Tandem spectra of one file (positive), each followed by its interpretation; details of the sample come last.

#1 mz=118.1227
59.0732:100;58.0652:61 C3H8N+ (C3H8O lost);44.0501:31 C2H6N+ (C4H10O lost);45.0340:24 C2H5O+ (C4H11N lost);72.0810:24 C4H10N+ (C2H6O lost);100.1121:23 C6H14N+ (H2O lost);
72.9371:17;74.0972:12 C4H12N+ (C2H4O lost);118.1229:7 C6H16NO+ precursor;67.9352:5;71.9294:5;85.9367:4;
76.9330:3;91.0537:3;61.9294:3;60.9870:3
Annotation: Likely N,N-Diethylethanolamine, CCN(CC)CCO (C6H15NO, [M+H]+). Likely class: Organonitrogen compounds.
Possible structures for C6H15NO [M+H]+ (probability): 0.79 N,N-Diethylethanolamine, CCN(CC)CCO | 0.21 something else

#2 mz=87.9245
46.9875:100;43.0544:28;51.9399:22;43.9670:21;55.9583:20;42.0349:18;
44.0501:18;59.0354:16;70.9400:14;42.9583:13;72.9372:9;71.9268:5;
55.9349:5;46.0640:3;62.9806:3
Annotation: Likely inorganic or metal-containing ion.

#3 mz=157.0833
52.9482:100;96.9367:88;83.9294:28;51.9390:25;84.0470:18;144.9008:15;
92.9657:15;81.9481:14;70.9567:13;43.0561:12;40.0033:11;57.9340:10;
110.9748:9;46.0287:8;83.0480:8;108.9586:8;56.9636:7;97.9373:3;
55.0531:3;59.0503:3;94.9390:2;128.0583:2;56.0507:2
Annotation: Likely inorganic or metal-containing ion.

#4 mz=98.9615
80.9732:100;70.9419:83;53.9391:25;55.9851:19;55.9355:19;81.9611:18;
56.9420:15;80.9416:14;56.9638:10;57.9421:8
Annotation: Likely inorganic or metal-containing ion.

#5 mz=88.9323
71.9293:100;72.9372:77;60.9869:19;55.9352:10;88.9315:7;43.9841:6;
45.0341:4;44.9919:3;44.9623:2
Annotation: Likely inorganic or metal-containing ion.

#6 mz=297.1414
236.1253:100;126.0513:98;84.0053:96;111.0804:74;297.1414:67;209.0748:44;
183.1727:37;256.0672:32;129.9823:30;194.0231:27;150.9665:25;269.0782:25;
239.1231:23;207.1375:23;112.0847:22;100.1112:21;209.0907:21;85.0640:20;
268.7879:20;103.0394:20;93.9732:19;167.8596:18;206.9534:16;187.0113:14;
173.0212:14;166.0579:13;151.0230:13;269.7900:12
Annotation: Small ions: 111.0804 C7H11O+, 103.0394 C4H7O3+, 100.1112 C6H14N+. No formula scored well. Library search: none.

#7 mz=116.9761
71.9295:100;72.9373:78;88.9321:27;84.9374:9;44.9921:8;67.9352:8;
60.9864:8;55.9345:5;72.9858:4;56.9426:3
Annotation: Likely inorganic or metal-containing ion.

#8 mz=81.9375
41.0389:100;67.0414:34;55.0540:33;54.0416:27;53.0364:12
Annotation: No formula scored well. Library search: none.

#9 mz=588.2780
588.2755:100 C27H38N7O8+ precursor;324.1299:44 C13H18N5O5+;296.1335:8;325.1267:5 C16H21O7+;378.1765:4 C17H24N5O5+;441.2111:4 C23H29N4O5+ (C4H9N3O3 lost);
197.0892:3;442.2063:3 C22H28N5O5+ (C5H10N2O3 lost);423.1924:2;549.7628:2;280.1361:2 C7H18N7O5+;469.2432:2;
152.0785:1;424.2017:1;239.1069:1;540.5939:1
Annotation: C27H38N7O8+; most likely C27H37N7O8 as [M+H]+. No structure assigned.

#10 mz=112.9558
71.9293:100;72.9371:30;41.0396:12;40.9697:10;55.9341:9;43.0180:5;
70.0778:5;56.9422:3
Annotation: Likely inorganic or metal-containing ion.

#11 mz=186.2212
186.2208:100 C12H28N+ precursor;130.1590:57 C8H20N+ (C4H8 lost);57.0700:47 C4H9+ (C8H19N lost);74.0960:36 C4H12N+ (C8H16 lost);128.1420:10;74.0601:9;
41.0382:9 C3H5+ (C9H23N lost);91.0527:9;72.9357:8;81.9481:8;84.0433:6;97.9439:5;
81.0320:5;84.0804:5;140.1430:5;115.0536:4;56.9643:4;106.9525:4;
125.8681:4;73.9378:3;82.9585:3;128.0699:3;95.9588:3;127.0175:3;
130.9615:2;123.1152:2;111.9627:2;40.9688:2
Annotation: Ion formula probably C12H28N+. This spectrum alone may not be enough to confirm it.

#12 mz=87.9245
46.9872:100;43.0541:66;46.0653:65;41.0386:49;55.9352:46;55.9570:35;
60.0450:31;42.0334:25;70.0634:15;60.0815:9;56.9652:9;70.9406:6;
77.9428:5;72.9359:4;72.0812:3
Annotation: Likely inorganic or metal-containing ion. A better scan would help confirm this.

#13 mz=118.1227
59.0732:100;58.0654:70 C3H8N+ (C3H8O lost);72.0812:31 C4H10N+ (C2H6O lost);44.0501:22 C2H6N+ (C4H10O lost);72.9371:21;100.1116:15 C6H14N+ (H2O lost);
74.0967:13 C4H12N+ (C2H4O lost);71.9299:11;45.0335:8 C2H5O+ (C4H11N lost);118.1220:4 C6H16NO+ precursor;91.0532:4;73.9376:4;
42.0337:3;85.9373:3;60.9878:3;89.9324:3;76.9321:2;46.0658:2;
62.9822:2;90.9029:2;102.0523:2
Annotation: Likely N,N-Diethylethanolamine, CCN(CC)CCO (C6H15NO, [M+H]+). Likely class: Organonitrogen compounds.
Possible structures for C6H15NO [M+H]+ (probability): 0.78 N,N-Diethylethanolamine, CCN(CC)CCO | 0.22 something else

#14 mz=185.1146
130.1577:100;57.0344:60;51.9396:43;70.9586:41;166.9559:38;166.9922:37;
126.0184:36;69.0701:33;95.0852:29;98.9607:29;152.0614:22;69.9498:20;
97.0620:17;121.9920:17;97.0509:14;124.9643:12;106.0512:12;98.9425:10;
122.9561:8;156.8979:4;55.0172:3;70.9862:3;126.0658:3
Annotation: No formula scored well. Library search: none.

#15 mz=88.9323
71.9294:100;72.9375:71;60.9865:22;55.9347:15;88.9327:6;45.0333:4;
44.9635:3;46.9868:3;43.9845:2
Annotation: Likely inorganic or metal-containing ion.

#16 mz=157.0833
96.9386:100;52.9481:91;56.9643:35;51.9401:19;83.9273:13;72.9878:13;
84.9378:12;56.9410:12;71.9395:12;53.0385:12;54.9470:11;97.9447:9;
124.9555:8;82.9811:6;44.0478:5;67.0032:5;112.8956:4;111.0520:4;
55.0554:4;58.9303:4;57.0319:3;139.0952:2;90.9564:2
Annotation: Likely inorganic or metal-containing ion.

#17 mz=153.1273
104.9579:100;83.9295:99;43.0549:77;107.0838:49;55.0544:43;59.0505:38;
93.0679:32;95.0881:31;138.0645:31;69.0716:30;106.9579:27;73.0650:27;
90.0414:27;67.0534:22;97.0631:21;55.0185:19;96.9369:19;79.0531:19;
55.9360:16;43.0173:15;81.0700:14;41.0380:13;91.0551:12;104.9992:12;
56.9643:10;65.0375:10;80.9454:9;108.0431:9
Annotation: Composition C10H17O+; not identified further. Much of the strong signal is not assigned to this ion.

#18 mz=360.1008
360.0992:100 C17H18N3O4S+ precursor;149.0704:56 C8H9N2O+;212.0356:34;327.1186:33;161.0703:27 C9H9N2O+ (C8H9NO3S lost);180.0647:26 C9H10NO3+ (C8H8N2OS lost);
201.1223:25;135.0677:21 C8H9NO+•;86.0956:16 C5H12N+;273.1195:13;150.0557:13;158.1035:11;
210.0635:11 C9H10N2O4+•;181.0715:9;43.0180:9 C2H3O+;150.0693:9;199.0846:6;118.0655:6 C8H8N+;
180.0319:6 C5H10NO4S+ (C12H8N2 lost);197.0260:5 C9H9O3S+ (C8H9N3O lost);166.0884:5;124.0763:5 C7H10NO+;180.0077:5;301.1129:4;
312.0968:4 C16H14N3O4+ (CH4S lost);176.1175:4 C10H14N3+ (C7H4O4S lost);243.1352:4;178.0901:4
Annotation: C17H18N3O4S+; most likely C17H17N3O4S as [M+H]+. No structure assigned.
Possible structures for C17H17N3O4S [M+H]+ (probability): 0.46 Omeprazole sulfide 5-carboxylic acid, COc1ccc2nc(SCc3ncc(C(=O)O)c(OC)c3C)[nH]c2c1 | 0.06 COC(=O)c1c[nH]c(CSc2nc3ccc(OC)cc3[nH]2)c(C)c1=O (in silico) | 0.48 something else

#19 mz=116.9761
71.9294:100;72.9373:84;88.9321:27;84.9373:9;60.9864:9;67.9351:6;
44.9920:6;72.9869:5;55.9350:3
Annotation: Likely inorganic or metal-containing ion.

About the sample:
Organism: Homo sapiens
Instrument: 6545 Q-TOF LC/MS
Study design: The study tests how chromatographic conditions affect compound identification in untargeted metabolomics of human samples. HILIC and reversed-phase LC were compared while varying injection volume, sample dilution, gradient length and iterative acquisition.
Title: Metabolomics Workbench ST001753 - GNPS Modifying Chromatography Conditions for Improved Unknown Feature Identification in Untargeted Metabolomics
